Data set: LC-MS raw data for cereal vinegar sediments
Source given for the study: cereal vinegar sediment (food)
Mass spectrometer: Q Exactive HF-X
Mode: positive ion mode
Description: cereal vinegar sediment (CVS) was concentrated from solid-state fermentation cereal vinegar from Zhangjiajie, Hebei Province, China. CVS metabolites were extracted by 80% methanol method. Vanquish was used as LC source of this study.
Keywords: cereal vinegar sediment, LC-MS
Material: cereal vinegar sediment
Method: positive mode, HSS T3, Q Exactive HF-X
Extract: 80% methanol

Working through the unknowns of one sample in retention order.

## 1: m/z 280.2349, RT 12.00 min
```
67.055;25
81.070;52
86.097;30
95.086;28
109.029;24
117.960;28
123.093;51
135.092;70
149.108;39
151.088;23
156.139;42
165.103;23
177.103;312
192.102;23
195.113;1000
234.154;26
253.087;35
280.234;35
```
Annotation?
Not annotated.

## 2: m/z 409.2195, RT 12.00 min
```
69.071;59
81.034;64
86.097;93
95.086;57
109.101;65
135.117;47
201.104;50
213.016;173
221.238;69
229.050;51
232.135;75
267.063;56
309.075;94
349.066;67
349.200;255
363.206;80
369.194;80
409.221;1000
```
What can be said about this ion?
Mass differences fit C2H4O2 to 349.200. Low-mass fragments fit 135.117 C10H15+, 109.101 C8H13+, 95.086 C7H11+, 86.097 C5H12N+, 81.034 C5H5O+, 69.071 C5H9+. Often a marker: 86.097 (leucine or isoleucine immonium); isomers are possible.

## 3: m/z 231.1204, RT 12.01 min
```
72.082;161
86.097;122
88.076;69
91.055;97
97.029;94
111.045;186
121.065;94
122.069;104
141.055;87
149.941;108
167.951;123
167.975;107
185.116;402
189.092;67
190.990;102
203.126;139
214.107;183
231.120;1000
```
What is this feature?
Mass differences fit CO to 203.126, CH2O2 to 185.116. Best ion formula, uncertain: C14H16NO2+. The selected precursor is its M+1 isotope peak.

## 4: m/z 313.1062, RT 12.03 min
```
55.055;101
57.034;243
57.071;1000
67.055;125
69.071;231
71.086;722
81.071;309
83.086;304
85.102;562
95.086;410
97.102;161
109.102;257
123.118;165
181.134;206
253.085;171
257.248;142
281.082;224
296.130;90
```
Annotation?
Mass differences fit CH4O to 281.082. Low-mass fragments fit 109.102 C8H13+, 95.086 C7H11+, 85.102 C6H13+, 83.086 C6H11+, 81.071 C6H9+, 71.086 C5H11+, 57.071 C4H9+, 57.034 C3H5O+. Ranked ion formulas (unconfirmed): C18H17O5+ (78% of fragment height); C10H21N2O7S+ (81% of fragment height). The first would be C18H16O5 as [M+H]+.

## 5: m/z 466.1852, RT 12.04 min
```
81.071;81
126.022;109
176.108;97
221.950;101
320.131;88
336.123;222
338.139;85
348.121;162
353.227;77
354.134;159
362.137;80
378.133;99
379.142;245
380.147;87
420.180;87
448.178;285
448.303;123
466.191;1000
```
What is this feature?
Low-mass fragments fit 81.071 C6H9+. Ranked ion formulas (unconfirmed): C18H32N3O9S+ (81% of fragment height). The first would be C18H31N3O9S as [M+H]+.

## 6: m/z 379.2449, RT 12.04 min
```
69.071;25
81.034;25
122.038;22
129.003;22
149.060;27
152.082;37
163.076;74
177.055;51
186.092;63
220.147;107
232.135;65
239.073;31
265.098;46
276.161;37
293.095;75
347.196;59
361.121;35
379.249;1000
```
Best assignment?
Best ion formula, uncertain: C20H36NaO5+. Another ion of the same compound would help confirm this.

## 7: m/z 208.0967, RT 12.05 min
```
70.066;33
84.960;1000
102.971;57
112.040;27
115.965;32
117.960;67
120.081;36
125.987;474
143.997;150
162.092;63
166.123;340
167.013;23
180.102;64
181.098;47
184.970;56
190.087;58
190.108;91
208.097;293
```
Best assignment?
Best ion formula, uncertain: C11H14NO3+. Another ion of the same compound would help confirm this. Some main peaks are unassigned, so the spectrum may be mixed.

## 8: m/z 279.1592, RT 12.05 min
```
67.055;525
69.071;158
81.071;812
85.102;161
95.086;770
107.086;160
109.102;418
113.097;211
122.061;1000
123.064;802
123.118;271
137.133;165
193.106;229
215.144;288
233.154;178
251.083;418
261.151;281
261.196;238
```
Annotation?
Mass differences fit H2O to 261.151, CH2O2 to 233.154, CH2O2 + H2O to 215.144. The ion is C16H23O4+.

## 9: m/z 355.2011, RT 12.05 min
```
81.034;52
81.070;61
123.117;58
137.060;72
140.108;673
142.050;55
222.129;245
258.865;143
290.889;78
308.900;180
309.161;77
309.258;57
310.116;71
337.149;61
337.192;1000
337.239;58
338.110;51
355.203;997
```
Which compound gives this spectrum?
Mass differences fit H2O to 337.192. Low-mass fragments fit 142.050 C6H8NO3+, 140.108 C8H14NO+, 123.117 C9H15+, 81.070 C6H9+, 81.034 C5H5O+. Ranked ion formulas (unconfirmed): C21H27N2O3+ (60% of fragment height). The first would be C21H26N2O3 as [M+H]+.

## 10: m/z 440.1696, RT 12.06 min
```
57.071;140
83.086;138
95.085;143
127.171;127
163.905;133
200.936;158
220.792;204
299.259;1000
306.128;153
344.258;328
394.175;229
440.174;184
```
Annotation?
Low-mass fragments fit 95.085 C7H11+, 83.086 C6H11+, 57.071 C4H9+.

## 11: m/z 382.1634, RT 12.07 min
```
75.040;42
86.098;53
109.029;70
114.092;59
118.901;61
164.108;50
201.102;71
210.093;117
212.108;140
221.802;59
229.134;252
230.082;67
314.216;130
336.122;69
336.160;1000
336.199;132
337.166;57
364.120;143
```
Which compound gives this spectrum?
Mass differences fit CH2O2 to 336.160. Low-mass fragments fit 114.092 C6H12NO+, 109.029 C6H5O2+.

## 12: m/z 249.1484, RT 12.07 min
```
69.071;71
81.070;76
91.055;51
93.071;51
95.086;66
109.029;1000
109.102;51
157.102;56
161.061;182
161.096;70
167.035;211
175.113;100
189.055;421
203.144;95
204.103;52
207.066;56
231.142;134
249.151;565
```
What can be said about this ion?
Low-mass fragments fit 157.102 C12H13+, 109.102 C8H13+, 109.029 C6H5O2+, 95.086 C7H11+, 93.071 C7H9+, 91.055 C7H7+, 81.070 C6H9+, 69.071 C5H9+.

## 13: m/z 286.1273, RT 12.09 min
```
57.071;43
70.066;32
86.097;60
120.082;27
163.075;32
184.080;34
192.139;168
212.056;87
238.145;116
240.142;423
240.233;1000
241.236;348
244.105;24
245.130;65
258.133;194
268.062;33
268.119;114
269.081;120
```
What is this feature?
Mass differences fit H2O to 268.119, CO to 258.133. Low-mass fragments fit 86.097 C5H12N+.

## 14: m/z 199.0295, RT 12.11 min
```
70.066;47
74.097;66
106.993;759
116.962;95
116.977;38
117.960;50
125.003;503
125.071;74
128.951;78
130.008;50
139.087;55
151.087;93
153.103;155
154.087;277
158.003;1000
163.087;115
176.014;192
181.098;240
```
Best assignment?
No annotation.

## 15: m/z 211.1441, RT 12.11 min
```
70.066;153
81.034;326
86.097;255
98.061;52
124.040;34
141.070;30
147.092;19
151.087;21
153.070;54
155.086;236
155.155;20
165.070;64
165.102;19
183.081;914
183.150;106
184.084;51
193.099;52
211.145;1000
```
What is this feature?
Mass differences fit CO to 183.150. C11H19N2O2+; most likely C11H18N2O2 as [M+H]+. No structure assigned.

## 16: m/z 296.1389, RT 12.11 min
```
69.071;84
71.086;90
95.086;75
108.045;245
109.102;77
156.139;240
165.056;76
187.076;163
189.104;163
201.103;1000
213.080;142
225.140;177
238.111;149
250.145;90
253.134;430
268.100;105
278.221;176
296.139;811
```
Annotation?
Mass differences fit HNCO to 253.134. Low-mass fragments fit 109.102 C8H13+, 108.045 C6H6NO+, 95.086 C7H11+, 71.086 C5H11+, 69.071 C5H9+. Ranked ion formulas (unconfirmed): C17H18N3O2+ (75% of fragment height). The first would be C17H17N3O2 as [M+H]+.

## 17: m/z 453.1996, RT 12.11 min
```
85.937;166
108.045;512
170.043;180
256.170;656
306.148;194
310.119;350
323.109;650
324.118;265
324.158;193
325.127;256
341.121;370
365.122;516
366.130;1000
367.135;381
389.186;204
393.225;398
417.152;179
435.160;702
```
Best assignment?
Mass differences fit CH2O2 + H2O to 389.186, C5H7NO3 to 324.158. Low-mass fragments fit 108.045 C6H6NO+.

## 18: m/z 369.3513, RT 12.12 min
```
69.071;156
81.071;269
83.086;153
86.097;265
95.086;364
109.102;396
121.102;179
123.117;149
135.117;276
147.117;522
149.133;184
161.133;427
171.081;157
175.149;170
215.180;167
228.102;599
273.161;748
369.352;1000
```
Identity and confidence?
Low-mass fragments fit 161.133 C12H17+, 149.133 C11H17+, 147.117 C11H15+, 135.117 C10H15+, 109.102 C8H13+, 95.086 C7H11+, 86.097 C5H12N+, 81.071 C6H9+. Often a marker: 86.097 (leucine or isoleucine immonium); isomers are possible.

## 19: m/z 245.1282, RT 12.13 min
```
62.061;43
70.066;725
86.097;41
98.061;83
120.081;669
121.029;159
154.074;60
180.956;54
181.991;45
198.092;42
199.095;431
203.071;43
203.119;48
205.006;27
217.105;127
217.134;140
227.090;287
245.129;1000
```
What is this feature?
Mass differences fit CO to 217.134. [M+H]+ of C14H16N2O2; a weak lead is cyclo(L-Phe-D-Pro), O=C1NC(Cc2ccccc2)C(=O)N2CCCC12 or something close to it. Likely class: Carboxylic acids and derivatives.
Candidates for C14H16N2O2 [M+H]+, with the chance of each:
cyclo(L-Phe-D-Pro), O=C1NC(Cc2ccccc2)C(=O)N2CCCC12, p=0.56
not listed, p=0.44

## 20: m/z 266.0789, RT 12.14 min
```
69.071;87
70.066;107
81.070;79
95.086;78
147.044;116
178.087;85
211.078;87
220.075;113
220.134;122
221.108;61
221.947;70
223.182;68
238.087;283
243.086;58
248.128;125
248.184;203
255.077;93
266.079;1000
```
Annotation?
Mass differences fit CH2O2 to 220.075. The ion is C14H13NNaO3+. Another ion of the same compound would help confirm this.

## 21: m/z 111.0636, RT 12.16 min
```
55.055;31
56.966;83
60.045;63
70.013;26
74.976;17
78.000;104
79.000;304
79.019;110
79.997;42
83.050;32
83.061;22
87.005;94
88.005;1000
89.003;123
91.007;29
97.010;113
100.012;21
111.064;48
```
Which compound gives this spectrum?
Unknown.

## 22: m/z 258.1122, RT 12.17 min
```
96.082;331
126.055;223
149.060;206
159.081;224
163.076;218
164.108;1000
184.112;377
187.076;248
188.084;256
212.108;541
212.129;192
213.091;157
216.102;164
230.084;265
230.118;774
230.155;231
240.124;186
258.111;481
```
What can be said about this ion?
Mass differences fit CO to 230.118, C2H2O to 216.102, CH2O2 to 212.108, C2H2O3 to 184.112. C15H16NO3+; most likely C15H15NO3 as [M+H]+. No structure assigned.
Candidates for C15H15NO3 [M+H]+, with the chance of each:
2-(4-hydroxyanilino)-3-phenylpropanoic acid, O=C(O)C(Cc1ccccc1)Nc1ccc(O)cc1, p=0.11
not listed, p=0.89

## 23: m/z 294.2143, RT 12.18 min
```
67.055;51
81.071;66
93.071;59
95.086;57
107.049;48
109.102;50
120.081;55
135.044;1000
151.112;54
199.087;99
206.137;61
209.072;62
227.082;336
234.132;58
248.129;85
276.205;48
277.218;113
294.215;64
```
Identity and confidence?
Low-mass fragments fit 109.102 C8H13+, 95.086 C7H11+, 93.071 C7H9+, 81.071 C6H9+, 67.055 C5H7+.

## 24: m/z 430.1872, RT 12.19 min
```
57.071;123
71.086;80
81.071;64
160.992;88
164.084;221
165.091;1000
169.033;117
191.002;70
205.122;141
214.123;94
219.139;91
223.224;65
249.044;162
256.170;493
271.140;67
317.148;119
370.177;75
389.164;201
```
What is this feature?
Low-mass fragments fit 81.071 C6H9+, 71.086 C5H11+, 57.071 C4H9+.

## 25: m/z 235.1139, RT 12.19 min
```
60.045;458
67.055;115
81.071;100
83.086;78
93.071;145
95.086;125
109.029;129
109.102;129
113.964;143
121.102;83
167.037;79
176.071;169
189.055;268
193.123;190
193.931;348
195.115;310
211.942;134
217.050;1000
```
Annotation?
Low-mass fragments fit 121.102 C9H13+, 109.102 C8H13+, 95.086 C7H11+, 93.071 C7H9+, 83.086 C6H11+, 81.071 C6H9+, 67.055 C5H7+, 60.045 C2H6NO+.
